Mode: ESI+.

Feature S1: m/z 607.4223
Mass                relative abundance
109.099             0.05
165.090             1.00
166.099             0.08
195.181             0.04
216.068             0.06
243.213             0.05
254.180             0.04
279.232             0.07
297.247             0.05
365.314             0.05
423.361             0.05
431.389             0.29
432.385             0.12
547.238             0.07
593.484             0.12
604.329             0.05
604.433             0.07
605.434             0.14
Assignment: Best ion formula, uncertain: C35H59O8+. Confidence 0.63. RT = 560 s.
Annotated peaks: 431.389 C29H51O2+; 423.361 C30H47O+; 279.232 C18H31O2+; 243.213 C18H27+; 165.090 C10H13O2+

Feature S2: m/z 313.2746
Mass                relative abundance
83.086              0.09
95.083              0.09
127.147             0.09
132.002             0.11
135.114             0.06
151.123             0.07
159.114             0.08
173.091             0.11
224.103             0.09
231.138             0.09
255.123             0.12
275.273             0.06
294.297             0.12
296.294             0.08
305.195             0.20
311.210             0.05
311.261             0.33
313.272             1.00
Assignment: Best ion formula, uncertain: C19H37O3+. This scan alone may not settle the call. RT = 565 s

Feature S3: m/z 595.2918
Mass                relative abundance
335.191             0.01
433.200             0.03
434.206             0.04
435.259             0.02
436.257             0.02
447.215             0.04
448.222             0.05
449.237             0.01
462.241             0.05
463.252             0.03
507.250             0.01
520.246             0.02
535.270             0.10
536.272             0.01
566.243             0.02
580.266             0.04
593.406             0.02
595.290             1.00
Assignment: Best ion formula, uncertain: C35H39N4O5+. This scan alone may not settle the call. Confidence 0.78. RT = 567 s.
Annotated peaks: 595.290 C35H39N4O5+ (precursor); 535.270 C33H35N4O3+ (C2H4O2 lost); 520.246 C34H34NO4+ (CH5N3O lost); 463.252 C30H31N4O+; 449.237 C29H29N4O+; 436.257 C26H34N3O3+

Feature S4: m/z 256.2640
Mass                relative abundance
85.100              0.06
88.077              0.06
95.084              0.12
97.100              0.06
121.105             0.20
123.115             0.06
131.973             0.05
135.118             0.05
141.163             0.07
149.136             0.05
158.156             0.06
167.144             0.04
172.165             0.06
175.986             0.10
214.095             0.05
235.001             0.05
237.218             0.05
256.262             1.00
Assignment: Best ion formula, uncertain: C16H34NO+. Another ion of the same compound would help confirm this. RT = 567 s

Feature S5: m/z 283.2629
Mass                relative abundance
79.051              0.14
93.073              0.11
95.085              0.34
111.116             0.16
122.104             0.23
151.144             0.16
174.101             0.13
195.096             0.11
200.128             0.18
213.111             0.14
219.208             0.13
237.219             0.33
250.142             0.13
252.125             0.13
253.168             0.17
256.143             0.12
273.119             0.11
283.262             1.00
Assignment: Best ion formula, uncertain: C18H35O2+. Much of the strong signal is not assigned to this ion. RT = 569 s

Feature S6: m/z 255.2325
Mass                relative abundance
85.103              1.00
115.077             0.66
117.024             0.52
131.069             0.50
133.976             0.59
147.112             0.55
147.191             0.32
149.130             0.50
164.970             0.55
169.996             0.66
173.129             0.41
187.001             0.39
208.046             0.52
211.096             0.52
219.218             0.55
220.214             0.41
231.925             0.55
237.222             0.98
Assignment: Neutral losses: H2O to 237.222. By mass alone: 115.077 C6H11O2+. RT = 570 s

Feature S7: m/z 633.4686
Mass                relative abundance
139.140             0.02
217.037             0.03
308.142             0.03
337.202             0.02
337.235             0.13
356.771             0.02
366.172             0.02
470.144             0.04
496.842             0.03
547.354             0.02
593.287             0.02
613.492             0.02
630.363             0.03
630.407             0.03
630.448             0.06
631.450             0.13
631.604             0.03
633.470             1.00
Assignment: Best ion formula, uncertain: C36H66NaO7+. This scan alone may not settle the call. RT = 571 s

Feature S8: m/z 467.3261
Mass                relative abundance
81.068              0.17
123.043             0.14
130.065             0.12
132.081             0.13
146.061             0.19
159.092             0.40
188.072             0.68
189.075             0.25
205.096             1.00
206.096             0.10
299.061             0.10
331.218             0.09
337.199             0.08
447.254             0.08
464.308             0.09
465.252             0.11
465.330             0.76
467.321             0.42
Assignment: C29H43N2O3+; most likely C29H42N2O3 as [M+H]+. No structure assigned. Class: Carboxylic acids and derivatives. Confidence 0.84. RT = 571 s.
Annotated peaks: 467.321 C29H43N2O3+ (precursor); 206.096 C15H12N+; 205.096 C11H13N2O2+; 188.072 C11H10NO2+; 159.092 C10H11N2+; 146.061 C9H8NO+; 132.081 C9H10N+; 130.065 C9H8N+; 123.043 C7H7O2+; 81.068 C6H9+

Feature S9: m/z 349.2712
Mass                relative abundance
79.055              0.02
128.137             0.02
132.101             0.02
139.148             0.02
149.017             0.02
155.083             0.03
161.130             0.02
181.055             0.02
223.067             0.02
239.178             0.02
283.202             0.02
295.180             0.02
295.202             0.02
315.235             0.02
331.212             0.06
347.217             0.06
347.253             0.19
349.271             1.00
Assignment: Best ion formula, uncertain: C22H37O3+. This scan alone may not settle the call. RT = 573 s

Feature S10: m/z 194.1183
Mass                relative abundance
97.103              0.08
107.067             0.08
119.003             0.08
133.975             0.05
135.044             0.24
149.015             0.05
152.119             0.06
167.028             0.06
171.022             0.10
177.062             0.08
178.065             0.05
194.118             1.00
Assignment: Composition C11H16NO2+; not identified further. This scan alone may not settle the call. RT = 573 s

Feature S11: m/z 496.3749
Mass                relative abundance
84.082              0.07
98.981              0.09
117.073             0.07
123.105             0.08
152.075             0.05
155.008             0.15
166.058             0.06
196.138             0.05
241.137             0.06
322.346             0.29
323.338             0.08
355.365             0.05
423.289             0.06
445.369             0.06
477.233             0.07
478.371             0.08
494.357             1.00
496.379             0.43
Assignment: Composition C25H55NO6P+; not identified further. This scan alone may not settle the call. RT = 574 s

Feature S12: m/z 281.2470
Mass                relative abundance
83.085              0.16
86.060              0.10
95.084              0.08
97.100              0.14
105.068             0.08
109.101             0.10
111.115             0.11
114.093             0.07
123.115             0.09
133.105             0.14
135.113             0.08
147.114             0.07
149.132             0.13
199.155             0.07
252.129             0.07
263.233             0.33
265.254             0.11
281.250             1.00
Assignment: Composition C18H33O2+; not identified further. RT = 575 s

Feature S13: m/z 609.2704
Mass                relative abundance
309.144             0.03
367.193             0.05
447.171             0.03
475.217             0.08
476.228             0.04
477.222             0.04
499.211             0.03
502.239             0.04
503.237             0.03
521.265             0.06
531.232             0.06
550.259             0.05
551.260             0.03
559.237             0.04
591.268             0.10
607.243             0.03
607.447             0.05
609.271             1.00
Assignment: Best ion formula, uncertain: C35H37N4O6+. This scan alone may not settle the call. Confidence 0.81. RT = 576 s.
Annotated peaks: 609.271 C35H37N4O6+ (precursor); 559.237 C34H31N4O4+ (CH6O2 lost); 551.260 C33H35N4O4+ (C2H2O2 lost); 531.232 C34H31N2O4+ (CH6N2O2 lost); 502.239 C34H32NO3+; 475.217 C30H27N4O2+; 309.144 C15H21N2O5+

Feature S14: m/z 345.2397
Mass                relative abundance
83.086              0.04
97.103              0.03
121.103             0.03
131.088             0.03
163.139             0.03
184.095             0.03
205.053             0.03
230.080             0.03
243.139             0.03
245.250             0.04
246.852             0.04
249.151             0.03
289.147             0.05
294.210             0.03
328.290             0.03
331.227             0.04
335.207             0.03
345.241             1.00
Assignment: Composition C20H34NaO3+; not identified further. Another ion of the same compound would help confirm this. RT = 577 s

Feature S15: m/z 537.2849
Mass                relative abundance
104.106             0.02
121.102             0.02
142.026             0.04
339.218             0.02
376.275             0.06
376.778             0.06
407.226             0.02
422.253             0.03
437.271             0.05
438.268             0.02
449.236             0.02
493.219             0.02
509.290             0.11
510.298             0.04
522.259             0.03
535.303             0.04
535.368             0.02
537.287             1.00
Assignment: C33H37N4O3+; most likely C33H36N4O3 as [M+H]+. No structure assigned. Class: Tetrapyrroles and derivatives. This scan alone may not settle the call. Confidence 0.76. RT = 578 s.
Annotated peaks: 537.287 C33H37N4O3+ (precursor); 509.290 C32H37N4O2+ (CO lost); 493.219 C30H29N4O3+ (C3H8 lost); 449.236 C29H29N4O+ (C4H8O2 lost); 437.271 C29H33N4+; 407.226 C27H27N4+; 339.218 C20H27N4O+; 142.026 C4H4N3O3+; 121.102 C9H13+; 104.106 C5H14NO+

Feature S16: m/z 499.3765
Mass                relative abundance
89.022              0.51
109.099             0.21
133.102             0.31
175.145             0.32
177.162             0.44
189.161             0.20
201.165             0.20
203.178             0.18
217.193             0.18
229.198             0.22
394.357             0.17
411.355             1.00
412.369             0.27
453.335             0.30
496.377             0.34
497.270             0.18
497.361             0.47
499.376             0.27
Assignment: Composition C32H51O4+; not identified further. This scan alone may not settle the call. RT = 578 s

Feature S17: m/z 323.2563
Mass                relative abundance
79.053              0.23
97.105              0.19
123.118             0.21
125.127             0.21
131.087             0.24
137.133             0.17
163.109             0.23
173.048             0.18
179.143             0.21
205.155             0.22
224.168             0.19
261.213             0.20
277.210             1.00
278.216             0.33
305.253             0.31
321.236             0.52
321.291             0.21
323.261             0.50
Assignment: Composition C20H35O3+; not identified further. This scan alone may not settle the call. Much of the strong signal is not assigned to this ion. RT = 579 s

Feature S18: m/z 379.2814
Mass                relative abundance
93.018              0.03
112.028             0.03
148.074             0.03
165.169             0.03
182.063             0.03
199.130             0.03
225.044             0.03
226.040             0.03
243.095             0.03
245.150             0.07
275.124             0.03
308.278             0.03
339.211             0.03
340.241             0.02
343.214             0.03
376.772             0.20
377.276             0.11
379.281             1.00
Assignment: Composition C21H40NaO4+; not identified further. Another ion of the same compound would help confirm this. RT = 582 s

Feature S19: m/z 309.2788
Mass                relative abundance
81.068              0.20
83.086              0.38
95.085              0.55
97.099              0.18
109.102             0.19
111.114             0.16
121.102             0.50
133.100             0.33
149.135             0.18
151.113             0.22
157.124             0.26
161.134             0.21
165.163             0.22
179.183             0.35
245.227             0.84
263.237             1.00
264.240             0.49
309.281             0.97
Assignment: A weak lead: FA 18:2 ethyl ester, C20H36O2, [M+H]+. This scan alone may not settle the call. Confidence 0.54. RT = 588 s.
Annotated peaks: 309.281 C20H37O2+ (precursor); 263.237 C18H31O+ (C2H6O lost); 245.227 C18H29+ (C2H8O2 lost); 165.163 C12H21+; 157.124 C9H17O2+; 151.113 C10H15O+; 133.100 C10H13+; 121.102 C9H13+; 109.102 C8H13+; 97.099 C7H13+; 95.085 C7H11+; 83.086 C6H11+

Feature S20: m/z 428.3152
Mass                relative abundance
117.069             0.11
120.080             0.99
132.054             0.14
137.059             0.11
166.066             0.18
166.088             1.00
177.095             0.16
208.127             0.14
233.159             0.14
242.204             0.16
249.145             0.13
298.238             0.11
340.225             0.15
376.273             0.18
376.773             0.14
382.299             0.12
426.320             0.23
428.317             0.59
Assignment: Best ion formula, uncertain: C27H42NO3+. RT = 590 s

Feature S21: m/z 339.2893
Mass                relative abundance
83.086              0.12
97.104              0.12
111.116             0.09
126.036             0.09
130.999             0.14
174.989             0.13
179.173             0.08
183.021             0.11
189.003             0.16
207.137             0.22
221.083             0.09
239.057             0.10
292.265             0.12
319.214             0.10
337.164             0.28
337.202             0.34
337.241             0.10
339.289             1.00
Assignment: By mass alone: 111.116 C8H15+, 83.086 C6H11+. RT = 592 s

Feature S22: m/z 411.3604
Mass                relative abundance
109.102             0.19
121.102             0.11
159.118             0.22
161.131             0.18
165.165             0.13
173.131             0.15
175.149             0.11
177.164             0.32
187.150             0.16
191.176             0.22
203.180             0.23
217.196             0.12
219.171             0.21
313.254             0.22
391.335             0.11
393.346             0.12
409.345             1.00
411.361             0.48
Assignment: C29H47O+; most likely C29H46O as [M+H]+. No structure assigned. Confidence 0.75. RT = 593 s.
Annotated peaks: 411.361 C29H47O+ (precursor); 313.254 C22H33O+ (C7H14 lost); 217.196 C16H25+; 203.180 C15H23+; 177.164 C13H21+; 175.149 C13H19+; 173.131 C13H17+; 165.165 C12H21+; 161.131 C12H17+; 159.118 C12H15+; 121.102 C9H13+; 109.102 C8H13+
Ranked candidates for C29H46O [M+H]+: 22% CC1(C)CCC2=C(C1)C1CCC3C4(C)CCC(=O)C(C)(C)C4CCC3(C)C1(C)CC2; 5% C=C(C)C1CCC2(C)CCC3(C)C(CCC4C5(C)CC(=O)C(C)(C)C5CCC43C)C12; 73% other

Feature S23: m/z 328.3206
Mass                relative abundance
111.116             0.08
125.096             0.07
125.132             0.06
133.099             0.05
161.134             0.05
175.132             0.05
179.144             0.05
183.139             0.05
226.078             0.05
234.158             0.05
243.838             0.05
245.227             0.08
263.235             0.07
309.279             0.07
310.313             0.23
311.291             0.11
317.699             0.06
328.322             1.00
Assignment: Composition C20H42NO2+; not identified further. RT = 595 s

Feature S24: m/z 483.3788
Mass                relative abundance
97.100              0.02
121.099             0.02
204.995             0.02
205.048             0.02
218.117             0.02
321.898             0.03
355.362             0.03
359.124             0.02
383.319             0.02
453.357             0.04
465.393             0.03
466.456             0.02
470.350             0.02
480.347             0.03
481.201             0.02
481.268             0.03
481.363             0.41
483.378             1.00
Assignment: Best ion formula, uncertain: C30H52NaO3+. This scan alone may not settle the call. RT = 596 s

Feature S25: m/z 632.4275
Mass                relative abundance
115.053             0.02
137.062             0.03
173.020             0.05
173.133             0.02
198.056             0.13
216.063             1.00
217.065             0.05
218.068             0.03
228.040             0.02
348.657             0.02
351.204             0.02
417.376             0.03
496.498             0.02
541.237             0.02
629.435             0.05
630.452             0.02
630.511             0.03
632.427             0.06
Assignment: Formula candidates: C33H63NO8P+ 0.20. RT = 597 s

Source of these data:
Source: Mus musculus
MS platform: maXis
Preparation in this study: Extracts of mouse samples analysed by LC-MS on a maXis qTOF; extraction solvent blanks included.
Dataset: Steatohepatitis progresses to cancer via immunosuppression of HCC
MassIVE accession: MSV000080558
